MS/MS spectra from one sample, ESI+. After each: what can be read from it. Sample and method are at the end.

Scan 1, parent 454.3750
{"msms": {"57.070": [27, "C4H9+"], "71.086": [25, "C5H11+"], "73.065": [6, "C4H9O+"], "83.085": 4, "85.101": [24, "C6H13+"], "89.060": [100, "C4H9O2+"], "97.101": [6, "C7H13+"], "99.117": [4, "C7H15+"], "117.091": 3, "130.086": 5, "133.086": [53, "C6H13O3+"], "177.112": [17, "C8H17O4+"], "239.149": 3, "243.232": [7, "C15H31O2+"], "283.175": [15, "C12H27O7+"], "287.258": 4, "437.347": [25, "C23H49O7+ loss of NH3"], "438.350": 4}}
[M+NH4]+ of C23H48O7; a weak lead is CCCCCCCCCCCOCCOCCOCCOCCOCCOCCO or something close to it. Class: Organooxygen compounds. Retention time: 6.9 min.
Chance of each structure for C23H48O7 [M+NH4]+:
CCCCCCCCCCCOCCOCCOCCOCCOCCOCCO (0.66)
something else (0.34)

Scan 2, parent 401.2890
{"msms": {"55.054": [9, "C4H7+"], "57.070": [13, "C4H9+"], "83.049": [8, "C5H7O+"], "101.060": [43, "C5H9O2+"], "111.044": [43, "C6H7O2+"], "123.007": 14, "129.054": [36, "C6H9O3+"], "141.018": [60, "C6H5O4+"], "147.065": [29, "C6H11O4+"], "159.029": [48, "C6H7O5+"], "169.013": 44, "187.024": 100, "215.018": 32, "219.210": [14, "C16H27+"], "237.221": [20, "C16H29O+"], "243.086": 9, "255.232": [20, "C16H31O2+"], "271.081": 10}}
Likely formula C22H40O6 ([M+H]+, ion C22H41O6+). Class: Fatty Acyls. This scan alone may not settle the call. Retention time: 6.9 min.

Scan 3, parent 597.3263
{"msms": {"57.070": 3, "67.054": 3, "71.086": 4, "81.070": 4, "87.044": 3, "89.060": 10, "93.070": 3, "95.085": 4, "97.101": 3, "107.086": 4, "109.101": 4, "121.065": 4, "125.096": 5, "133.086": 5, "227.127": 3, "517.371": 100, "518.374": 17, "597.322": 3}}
Neutral losses: SO3 to 517.371. By mass alone: 89.060 C4H9O2+. Retention time: 6.9 min.

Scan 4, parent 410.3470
{"msms": {"57.070": [25, "C4H9+"], "71.086": [24, "C5H11+"], "73.065": 4, "85.101": [22, "C6H13+"], "89.060": 100, "97.101": 3, "99.117": [4, "C7H15+"], "107.070": 2, "130.086": 4, "133.086": 53, "151.096": [4, "C6H15O4+"], "177.112": 12, "195.123": 4, "239.149": [24, "C10H23O6+"], "243.232": 6, "287.258": 3, "393.320": [39, "C21H45O6+ loss of NH3"], "394.324": 6}}
[M+NH4]+ of C21H44O6; a weak lead is 2-[2-[2-[2-(2-undecoxyethoxy)ethoxy]ethoxy]ethoxy]ethanol, CCCCCCCCCCCOCCOCCOCCOCCOCCO or something close to it. Class: Organooxygen compounds. Retention time: 6.9 min.
Chance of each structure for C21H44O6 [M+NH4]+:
2-[2-[2-[2-(2-undecoxyethoxy)ethoxy]ethoxy]ethoxy]ethanol, CCCCCCCCCCCOCCOCCOCCOCCOCCO (0.57)
CC(C)CCCCCCCCOCCOCCOCCOCCOCCO (0.06)
CCCCCCCC(C)CCOCCOCCOCCOCCOCCO (0.05)
CCC(C)CCCCCCCOCCOCCOCCOCCOCCO (0.05)
something else (0.27)

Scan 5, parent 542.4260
{"msms": {"57.070": [24, "C4H9+"], "71.086": [22, "C5H11+"], "73.065": [7, "C4H9O+"], "85.101": [21, "C6H13+"], "87.044": [5, "C4H7O2+"], "89.060": [100, "C4H9O2+"], "97.101": 4, "99.117": [4, "C7H15+"], "117.091": [6, "C6H13O2+"], "130.086": 4, "133.086": [52, "C6H13O3+"], "177.112": [20, "C8H17O4+"], "221.138": [4, "C10H21O5+"], "243.232": [9, "C15H31O2+"], "287.258": [5, "C17H35O3+"], "371.227": [7, "C16H35O9+"], "525.399": [14, "C27H57O9+ loss of NH3"], "542.427": [4, "C27H60NO9+ (precursor)"]}}
[M+NH4]+ of C27H56O9; a weak lead is CCCCCCCCCCCOCCOCCOCCOCCOCCOCCOCCOCCO or something close to it. Class: Organooxygen compounds. Retention time: 6.9 min.
Chance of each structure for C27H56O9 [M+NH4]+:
CCCCCCCCCCCOCCOCCOCCOCCOCCOCCOCCOCCO (0.60)
something else (0.40)

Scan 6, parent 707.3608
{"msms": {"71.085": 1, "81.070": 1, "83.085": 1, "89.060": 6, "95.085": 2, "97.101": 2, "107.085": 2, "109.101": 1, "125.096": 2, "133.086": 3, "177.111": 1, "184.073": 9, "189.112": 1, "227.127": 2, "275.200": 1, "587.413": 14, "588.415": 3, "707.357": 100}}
By mass alone: 133.086 C6H13O3+, 125.096 C8H13O+, 109.101 C8H13+, 107.085 C8H11+, 97.101 C7H13+, 95.085 C7H11+, 89.060 C4H9O2+, 83.085 C6H11+, 81.070 C6H9+, 71.085 C5H11+. Often a marker: 133.086 (polyethylene glycol unit), 89.060 (polyethylene glycol unit); isomers are possible. Retention time: 6.9 min.

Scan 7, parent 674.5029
{"msms": {"57.070": [25, "C4H9+"], "71.086": [23, "C5H11+"], "73.065": [9, "C4H9O+"], "83.085": [4, "C6H11+"], "85.101": [23, "C6H13+"], "87.044": [11, "C4H7O2+"], "89.060": [100, "C4H9O2+"], "97.101": [6, "C7H13+"], "99.117": [4, "C7H15+"], "117.091": [9, "C6H13O2+"], "130.086": 6, "133.086": [55, "C6H13O3+"], "177.112": [22, "C8H17O4+"], "221.138": [4, "C10H21O5+"], "243.232": [7, "C15H31O2+"], "287.258": [5, "C17H35O3+"], "657.479": [6, "C33H69O12+ loss of NH3"], "674.509": [5, "C33H72NO12+ (precursor)"]}}
[M+NH4]+ of C33H68O12; a weak lead is CCCCCCCCCCCOCCOCCOCCOCCOCCOCCOCCOCCOCCOCCOCCO or something close to it. Class: Organooxygen compounds. Retention time: 6.9 min.
Chance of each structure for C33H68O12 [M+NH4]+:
CCCCCCCCCCCOCCOCCOCCOCCOCCOCCOCCOCCOCCOCCOCCO (0.64)
something else (0.36)

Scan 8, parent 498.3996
{"msms": {"57.070": [23, "C4H9+"], "71.086": [23, "C5H11+"], "73.065": [6, "C4H9O+"], "85.101": [22, "C6H13+"], "87.044": 4, "89.060": [100, "C4H9O2+"], "97.101": [5, "C7H13+"], "99.117": [5, "C7H15+"], "117.091": [5, "C6H13O2+"], "130.086": 3, "133.086": [54, "C6H13O3+"], "155.179": 3, "177.112": [18, "C8H17O4+"], "221.138": 4, "243.232": [9, "C15H31O2+"], "287.258": 6, "327.201": [11, "C14H31O8+"], "481.373": [21, "C25H53O8+ loss of NH3"]}}
[M+NH4]+ of C25H52O8; a weak lead is CCCCCCCCCCCOCCOCCOCCOCCOCCOCCOCCO or something close to it. Class: Organooxygen compounds. Retention time: 6.9 min.
Chance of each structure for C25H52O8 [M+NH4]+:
CCCCCCCCCCCOCCOCCOCCOCCOCCOCCOCCO (0.54)
something else (0.46)

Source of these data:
Source given for the study: built environment
Instrument: Q Exactive
Surface location: building_door_handle
Setting: office building
Extract: 50% ethanol
Method: C18 positive ESI Q Exactive Plus
Material: metal surface swab
Project: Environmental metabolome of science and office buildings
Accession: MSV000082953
